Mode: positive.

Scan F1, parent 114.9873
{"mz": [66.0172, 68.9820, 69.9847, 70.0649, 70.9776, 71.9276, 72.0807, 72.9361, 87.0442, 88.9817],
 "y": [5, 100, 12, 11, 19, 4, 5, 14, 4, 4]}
Reads as inorganic or metal-containing ion. (p = 0.80). Elutes at 1.1 min.

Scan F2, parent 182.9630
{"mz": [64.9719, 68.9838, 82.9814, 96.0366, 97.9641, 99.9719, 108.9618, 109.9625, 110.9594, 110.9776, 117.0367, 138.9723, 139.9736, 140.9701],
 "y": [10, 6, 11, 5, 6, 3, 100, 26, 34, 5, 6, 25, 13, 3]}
Reads as inorganic or metal-containing ion. (p = 0.80). Elutes at 1.1 min.

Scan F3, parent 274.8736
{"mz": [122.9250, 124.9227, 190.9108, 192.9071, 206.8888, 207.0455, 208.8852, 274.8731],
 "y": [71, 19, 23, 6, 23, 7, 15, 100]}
Reads as inorganic or metal-containing ion. (p = 0.80). Elutes at 1.1 min.

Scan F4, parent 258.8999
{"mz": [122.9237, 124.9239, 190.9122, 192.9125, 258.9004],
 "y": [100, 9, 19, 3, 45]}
Reads as inorganic or metal-containing ion. (p = 0.80). Elutes at 1.1 min.

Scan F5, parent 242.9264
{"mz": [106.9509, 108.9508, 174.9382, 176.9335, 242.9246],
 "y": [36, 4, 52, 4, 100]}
Reads as inorganic or metal-containing ion. (p = 0.80). Elutes at 1.1 min.

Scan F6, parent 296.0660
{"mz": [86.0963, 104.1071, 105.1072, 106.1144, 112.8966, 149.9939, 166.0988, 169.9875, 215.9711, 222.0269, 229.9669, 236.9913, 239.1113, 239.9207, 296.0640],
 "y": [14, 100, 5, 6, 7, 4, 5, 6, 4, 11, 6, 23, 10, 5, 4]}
[M+K]+ of C8H20NO6P, probably Glycero-3-phosphocholine, C[N+](C)(C)CCOP(=O)([O-])OCC(O)CO. Class: Glycerophospholipids. This scan alone may not settle the call. (p = 0.87). Elutes at 1.3 min.
Structure candidates for C8H20NO6P [M+K]+, most likely first: Glycero-3-phosphocholine, C[N+](C)(C)CCOP(=O)([O-])OCC(O)CO 0.87; other 0.13
Peak assignments: m/z 296.0640 precursor; m/z 236.9913 C5H11KO6P+ (loss of C3H9N); m/z 104.1071 C5H14NO+ choline; m/z 86.0963 C5H12N+

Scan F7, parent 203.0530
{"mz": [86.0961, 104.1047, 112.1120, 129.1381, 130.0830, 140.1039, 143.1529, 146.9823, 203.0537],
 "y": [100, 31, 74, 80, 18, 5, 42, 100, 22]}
No formula scored well. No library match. Elutes at 1.3 min.

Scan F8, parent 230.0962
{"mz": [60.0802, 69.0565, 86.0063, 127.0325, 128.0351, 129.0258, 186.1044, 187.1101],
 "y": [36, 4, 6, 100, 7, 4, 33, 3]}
Best ion formula, uncertain: C9H16N3O2S+. This spectrum alone may not be enough to confirm it. (p = 0.64). Elutes at 1.4 min.
Peak assignments: m/z 127.0325 C5H7N2S+; m/z 86.0063 C3H4NS+; m/z 60.0802 C3H10N+

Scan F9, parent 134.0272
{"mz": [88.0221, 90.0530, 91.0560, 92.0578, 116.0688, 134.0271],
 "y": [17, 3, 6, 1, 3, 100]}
[M+H]+ of C4H7NO2S, probably Thiazolidine-4-carboxylic acid, O=C(O)C1CSCN1. Class: Carboxylic acids and derivatives. (p = 0.71). Elutes at 1.4 min.
Structure candidates for C4H7NO2S [M+H]+, most likely first: Thiazolidine-4-carboxylic acid, O=C(O)C1CSCN1 0.71; other 0.29
Peak assignments: m/z 134.0271 precursor; m/z 88.0221 C3H6NS+ (loss of CH2O2)

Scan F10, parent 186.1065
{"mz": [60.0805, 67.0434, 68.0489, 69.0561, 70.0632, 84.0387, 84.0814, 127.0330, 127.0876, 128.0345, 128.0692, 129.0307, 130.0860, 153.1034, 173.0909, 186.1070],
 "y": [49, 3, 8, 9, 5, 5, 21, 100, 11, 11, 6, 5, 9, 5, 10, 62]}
Ion formula C8H16N3S+; adduct and structure open. This scan alone may not settle the call. (p = 0.98). Elutes at 1.5 min.
Structure candidates for C8H16N3S [M]+, most likely first: C[N+](C)(C)CCc1c[nH]c(=S)[nH]1 0.23; other 0.77
Peak assignments: m/z 186.1070 precursor; m/z 127.0330 C5H7N2S+ (loss of C3H9N); m/z 84.0814 C5H10N+; m/z 68.0489 C4H6N+; m/z 60.0805 C3H10N+

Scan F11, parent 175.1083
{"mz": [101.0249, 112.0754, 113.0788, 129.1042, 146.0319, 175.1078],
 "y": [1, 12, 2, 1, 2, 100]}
[M+H]+ of C7H14N2O3; best candidate, uncertain: N-epsilon-Formyl-L-lysine, NC(CCCCNC=O)C(=O)O. (p = 0.52). Elutes at 1.5 min.
Structure candidates for C7H14N2O3 [M+H]+, most likely first: N-epsilon-Formyl-L-lysine, NC(CCCCNC=O)C(=O)O 0.52; CC(CCNC=O)C(N)C(=O)O (in silico) 0.04; 2,7-diamino-7-oxoheptanoic acid, NC(=O)CCCCC(N)C(=O)O 0.04; other 0.40
Peak assignments: m/z 175.1078 precursor; m/z 112.0754 C6H10NO+ (loss of CH5NO2)

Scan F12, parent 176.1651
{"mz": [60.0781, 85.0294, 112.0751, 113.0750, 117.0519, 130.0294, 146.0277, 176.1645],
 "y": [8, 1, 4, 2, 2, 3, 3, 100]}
Best ion formula, uncertain: C9H22NO2+. Elutes at 1.5 min.

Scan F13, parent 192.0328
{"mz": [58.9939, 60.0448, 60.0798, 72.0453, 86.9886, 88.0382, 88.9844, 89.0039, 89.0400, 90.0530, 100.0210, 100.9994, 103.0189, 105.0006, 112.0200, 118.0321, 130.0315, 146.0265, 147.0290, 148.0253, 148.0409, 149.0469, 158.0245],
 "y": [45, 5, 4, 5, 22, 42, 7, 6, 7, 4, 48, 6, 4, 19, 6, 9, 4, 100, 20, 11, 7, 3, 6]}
C6H10NO4S+; most likely C6H9NO4S as [M+H]+. No structure assigned. Class: Carboxylic acids and derivatives. This scan alone may not settle the call. (p = 0.93). Elutes at 1.5 min.
Structure candidates for C6H9NO4S [M+H]+, most likely first: thiomorpholine-2,5-dicarboxylic acid, O=C(O)C1CSC(C(=O)O)CN1 0.31; 2-methyl-1,3-thiazolidine-2,4-dicarboxylic acid, CC1(C(=O)O)NC(C(=O)O)CS1 0.21; thiomorpholine-3,5-dicarboxylic acid, O=C(O)C1CSCC(C(=O)O)N1 0.06; 2-(carboxymethyl)-1,3-thiazolidine-4-carboxylic acid, O=C(O)CC1NC(C(=O)O)CS1 0.03; other 0.39
Peak assignments: m/z 146.0265 C5H8NO2S+ (loss of CH2O2); m/z 118.0321 C4H8NOS+ (loss of C2H2O3); m/z 105.0006 C3H5O2S+ (loss of C3H5NO2); m/z 100.0210 C4H6NS+ (loss of C2H4O4); m/z 88.0382 C3H6NO2+; m/z 60.0798 C3H10N+; m/z 60.0448 C2H6NO+

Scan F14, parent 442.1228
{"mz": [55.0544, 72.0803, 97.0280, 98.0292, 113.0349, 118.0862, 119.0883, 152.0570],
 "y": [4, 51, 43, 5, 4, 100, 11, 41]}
By mass alone: 118.0862 C5H12NO2+, 97.0280 C5H5O2+, 72.0803 C4H10N+. No formula scored well. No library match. Elutes at 1.5 min.

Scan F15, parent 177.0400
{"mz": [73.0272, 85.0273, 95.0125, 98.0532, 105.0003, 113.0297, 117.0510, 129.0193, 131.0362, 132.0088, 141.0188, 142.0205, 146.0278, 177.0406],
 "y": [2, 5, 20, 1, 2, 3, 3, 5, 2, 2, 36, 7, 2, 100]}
Neutral losses: 2 H2O to 141.0188. No formula scored well. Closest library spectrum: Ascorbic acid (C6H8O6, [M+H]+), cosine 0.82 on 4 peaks; too weak to name it. Elutes at 1.5 min.

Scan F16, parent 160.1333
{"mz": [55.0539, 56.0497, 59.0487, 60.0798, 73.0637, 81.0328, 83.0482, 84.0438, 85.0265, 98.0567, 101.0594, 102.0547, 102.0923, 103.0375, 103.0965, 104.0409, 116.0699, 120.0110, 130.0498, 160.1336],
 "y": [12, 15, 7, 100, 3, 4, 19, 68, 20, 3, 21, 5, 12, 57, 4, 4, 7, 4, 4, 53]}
Ion formula C8H18NO2+; adduct and structure open. This scan alone may not settle the call. (p = 0.97). Elutes at 1.6 min.
Peak assignments: m/z 160.1336 precursor; m/z 116.0699 C5H10NO2+ (loss of C3H8); m/z 102.0547 C4H8NO2+ (loss of C4H10); m/z 101.0594 C5H9O2+ (loss of C3H9N); m/z 84.0438 C4H6NO+ (loss of C4H12O); m/z 83.0482 C5H7O+ (loss of C3H11NO); m/z 81.0328 C5H5O+ (loss of C3H13NO); m/z 60.0798 C3H10N+; m/z 59.0487 C3H7O+; m/z 56.0497 C3H6N+; m/z 55.0539 C4H7+

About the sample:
Organism or sample type: Homo sapiens
Instrument: 6545 Q-TOF LC/MS
Preparation in this study: 5 million A549 cells extracted with cold methanol/water, lyophilized, redissolved in acetonitrile/water; Agilent 1290 UHPLC with Poroshell 120 SB-C18 column, Agilent 6545 Q-TOF.
Material: lung cancer cell lysate
Strain: A549
Data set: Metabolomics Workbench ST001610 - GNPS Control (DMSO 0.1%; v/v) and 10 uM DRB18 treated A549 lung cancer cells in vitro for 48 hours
